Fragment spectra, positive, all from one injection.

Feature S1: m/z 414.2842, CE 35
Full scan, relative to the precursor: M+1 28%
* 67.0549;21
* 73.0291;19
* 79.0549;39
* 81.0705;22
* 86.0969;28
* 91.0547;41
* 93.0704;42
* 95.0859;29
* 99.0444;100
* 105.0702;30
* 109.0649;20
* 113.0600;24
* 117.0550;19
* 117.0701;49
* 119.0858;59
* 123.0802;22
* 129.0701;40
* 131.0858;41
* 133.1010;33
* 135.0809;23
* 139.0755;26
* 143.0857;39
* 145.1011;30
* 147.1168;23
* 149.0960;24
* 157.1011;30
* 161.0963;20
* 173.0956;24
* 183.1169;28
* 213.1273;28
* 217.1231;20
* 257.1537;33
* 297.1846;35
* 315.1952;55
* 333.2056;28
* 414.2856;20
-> Tentative composition C22H40NO6+. A better scan would help confirm this. Confidence 0.69. Retention time: 130 s.
Peaks: 414.2856 = C22H40NO6+ (precursor) | 315.1952 = C20H27O3+ loss of C2H13NO3 | 297.1846 = C20H25O2+ | 217.1231 = C14H17O2+ | 213.1273 = C15H17O+ | 183.1169 = C14H15+ | 173.0956 = C12H13O+ | 161.0963 = C11H13O+ | 157.1011 = C12H13+ | 149.0960 = C10H13O+ | 147.1168 = C11H15+ | 145.1011 = C11H13+ | 143.0857 = C11H11+ | 139.0755 = C8H11O2+ | 135.0809 = C9H11O+ | 133.1010 = C10H13+ | 131.0858 = C10H11+ | 129.0701 = C10H9+ | 123.0802 = C8H11O+ | 119.0858 = C9H11+ | 117.0701 = C9H9+ | 117.0550 = C5H9O3+ | 113.0600 = C6H9O2+ | 109.0649 = C7H9O+ | 105.0702 = C8H9+ | 99.0444 = C5H7O2+ | 95.0859 = C7H11+ | 93.0704 = C7H9+ | 91.0547 = C7H7+ | 81.0705 = C6H9+ | 79.0549 = C6H7+ | 73.0291 = C3H5O2+ | 67.0549 = C5H7+

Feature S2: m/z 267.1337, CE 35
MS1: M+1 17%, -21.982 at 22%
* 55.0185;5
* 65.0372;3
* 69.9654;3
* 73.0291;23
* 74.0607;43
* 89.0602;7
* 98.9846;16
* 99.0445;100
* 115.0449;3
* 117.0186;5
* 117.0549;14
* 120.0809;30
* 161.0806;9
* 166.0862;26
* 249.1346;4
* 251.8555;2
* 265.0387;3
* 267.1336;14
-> [M+H]+ of C13H18N2O4; a weak lead is H-Thr-Phe-OH, CC(O)C(N)C(=O)NC(Cc1ccccc1)C(=O)O or something close to it. Confidence 0.52. Retention time: 205 s.
Chance of each structure for C13H18N2O4 [M+H]+: H-Thr-Phe-OH, CC(O)C(N)C(=O)NC(Cc1ccccc1)C(=O)O: 0.10 | other: 0.90
Peaks: 267.1336 = C13H19N2O4+ (precursor) | 166.0862 = C9H12NO2+ | 161.0806 = C7H13O4+ | 120.0809 = C8H10N+ | 117.0549 = C5H9O3+ | 117.0186 = C4H5O4+ | 99.0445 = C5H7O2+ | 89.0602 = C4H9O2+ | 74.0607 = C3H8NO+ | 73.0291 = C3H5O2+ | 55.0185 = C3H3O+

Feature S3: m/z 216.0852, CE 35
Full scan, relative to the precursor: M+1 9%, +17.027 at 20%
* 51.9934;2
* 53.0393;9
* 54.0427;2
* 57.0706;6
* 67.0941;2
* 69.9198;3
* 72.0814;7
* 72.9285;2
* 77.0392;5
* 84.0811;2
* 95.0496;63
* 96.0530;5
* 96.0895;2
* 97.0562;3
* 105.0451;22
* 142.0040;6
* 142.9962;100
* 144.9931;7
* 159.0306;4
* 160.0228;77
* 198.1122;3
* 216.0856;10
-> Losses from the precursor: C4H8 to 160.0228. Low-mass fragments fit 105.0451 C6H5N2+, 95.0496 C6H7O+, 72.0814 C4H10N+. Retention time: 198 s.

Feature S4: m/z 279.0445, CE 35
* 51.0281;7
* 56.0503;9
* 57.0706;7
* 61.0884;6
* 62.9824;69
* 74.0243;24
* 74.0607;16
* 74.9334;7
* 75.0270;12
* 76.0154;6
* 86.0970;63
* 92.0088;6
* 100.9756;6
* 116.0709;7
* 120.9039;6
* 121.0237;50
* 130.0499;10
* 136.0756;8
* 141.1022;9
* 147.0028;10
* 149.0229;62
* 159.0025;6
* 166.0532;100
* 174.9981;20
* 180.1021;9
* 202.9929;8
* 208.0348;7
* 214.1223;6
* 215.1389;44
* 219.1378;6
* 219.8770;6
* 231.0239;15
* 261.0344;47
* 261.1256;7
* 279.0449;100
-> Losses from the precursor: H2O to 261.0344. Low-mass fragments fit 136.0756 C8H10NO+. The spectrum may be mixed. Retention time: 221 s.

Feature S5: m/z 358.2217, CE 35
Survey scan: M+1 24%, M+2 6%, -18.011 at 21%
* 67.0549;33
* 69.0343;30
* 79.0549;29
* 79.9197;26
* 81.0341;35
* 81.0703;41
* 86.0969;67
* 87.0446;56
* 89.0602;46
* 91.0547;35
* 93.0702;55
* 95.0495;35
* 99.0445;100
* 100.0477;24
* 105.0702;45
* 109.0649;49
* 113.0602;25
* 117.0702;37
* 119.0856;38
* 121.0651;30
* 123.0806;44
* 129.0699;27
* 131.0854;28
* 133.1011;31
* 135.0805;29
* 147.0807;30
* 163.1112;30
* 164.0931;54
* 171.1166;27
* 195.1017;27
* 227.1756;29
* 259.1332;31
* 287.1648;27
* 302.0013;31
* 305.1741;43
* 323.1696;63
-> Low-mass fragments fit 164.0931 C7H10N5+, 135.0805 C9H11O+, 133.1011 C10H13+, 131.0854 C10H11+, 129.0699 C10H9+, 123.0806 C8H11O+, 121.0651 C8H9O+, 119.0856 C9H11+, 117.0702 C9H9+, 113.0602 C6H9O2+, 109.0649 C7H9O+, 105.0702 C8H9+, 99.0445 C5H7O2+, 95.0495 C6H7O+, 93.0702 C7H9+, 91.0547 C7H7+, 89.0602 C4H9O2+, 87.0446 C4H7O2+, 86.0969 C5H12N+, 81.0703 C6H9+, 81.0341 C5H5O+. Retention time: 133 s.

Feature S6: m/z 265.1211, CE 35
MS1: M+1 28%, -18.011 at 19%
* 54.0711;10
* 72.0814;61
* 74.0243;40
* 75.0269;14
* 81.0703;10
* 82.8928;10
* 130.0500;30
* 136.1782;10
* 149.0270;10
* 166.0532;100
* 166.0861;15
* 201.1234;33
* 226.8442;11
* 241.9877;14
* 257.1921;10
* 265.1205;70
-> Low-mass fragments fit 130.0500 C5H8NO3+, 81.0703 C6H9+, 74.0243 C2H4NO2+. Retention time: 276 s.

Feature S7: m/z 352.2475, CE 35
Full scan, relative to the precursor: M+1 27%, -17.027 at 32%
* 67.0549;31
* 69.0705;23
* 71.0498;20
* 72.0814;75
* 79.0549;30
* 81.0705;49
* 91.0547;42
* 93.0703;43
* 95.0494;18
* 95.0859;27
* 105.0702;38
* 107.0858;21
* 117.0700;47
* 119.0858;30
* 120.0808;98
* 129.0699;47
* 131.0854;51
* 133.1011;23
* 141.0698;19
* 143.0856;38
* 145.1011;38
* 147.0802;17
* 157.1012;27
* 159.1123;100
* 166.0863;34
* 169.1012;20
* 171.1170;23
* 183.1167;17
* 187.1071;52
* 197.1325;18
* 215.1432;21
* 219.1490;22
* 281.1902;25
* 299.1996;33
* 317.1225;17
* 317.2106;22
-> Tentative composition C20H34NO4+. Confidence 0.89. Retention time: 136 s.
Peaks: 281.1902 = C20H25O+ loss of H9NO3 | 183.1167 = C14H15+ | 171.1170 = C13H15+ | 169.1012 = C13H13+ | 166.0863 = C9H12NO2+ | 157.1012 = C12H13+ | 147.0802 = C10H11O+ | 145.1011 = C11H13+ | 143.0856 = C11H11+ | 141.0698 = C11H9+ | 133.1011 = C10H13+ | 131.0854 = C10H11+ | 129.0699 = C10H9+ | 119.0858 = C9H11+ | 117.0700 = C9H9+ | 107.0858 = C8H11+ | 105.0702 = C8H9+ | 95.0859 = C7H11+ | 95.0494 = C6H7O+ | 93.0703 = C7H9+ | 91.0547 = C7H7+ | 81.0705 = C6H9+ | 79.0549 = C6H7+ | 71.0498 = C4H7O+ | 69.0705 = C5H9+ | 67.0549 = C5H7+

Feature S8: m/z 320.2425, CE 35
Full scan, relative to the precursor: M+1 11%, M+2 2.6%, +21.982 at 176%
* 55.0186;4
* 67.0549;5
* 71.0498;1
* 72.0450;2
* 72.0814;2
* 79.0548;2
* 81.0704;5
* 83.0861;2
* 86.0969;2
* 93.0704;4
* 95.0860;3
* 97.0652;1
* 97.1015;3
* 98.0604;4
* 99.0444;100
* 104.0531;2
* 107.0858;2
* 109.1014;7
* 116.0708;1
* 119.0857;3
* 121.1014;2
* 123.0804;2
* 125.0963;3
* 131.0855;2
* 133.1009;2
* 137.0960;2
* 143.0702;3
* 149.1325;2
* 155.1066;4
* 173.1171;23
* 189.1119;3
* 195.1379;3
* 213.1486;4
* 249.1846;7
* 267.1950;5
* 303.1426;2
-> Tentative composition C16H34NO5+. Confidence 0.53. Retention time: 126 s.
Peaks: 267.1950 = C16H27O3+ loss of 2 H2O + NH3 | 249.1846 = C16H25O2+ loss of H9NO3 | 173.1171 = C9H17O3+ | 155.1066 = C9H15O2+ | 109.1014 = C8H13+ | 99.0444 = C5H7O2+ | 98.0604 = C5H8NO+ | 81.0704 = C6H9+ | 67.0549 = C5H7+ | 55.0186 = C3H3O+

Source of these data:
Mass spectrometer: Q Exactive
Sample metadata: material: marine particulate matter on filter; time: 96 hours; setting: Puget Sound seawater, 8 m depth, summer; method: HILIC positive mode DDA; dose: 90 nM; latitude and longitude as deposited: 48.15 N, 123.01 W; treatment: 13C7,15N-labelled homarine
Study: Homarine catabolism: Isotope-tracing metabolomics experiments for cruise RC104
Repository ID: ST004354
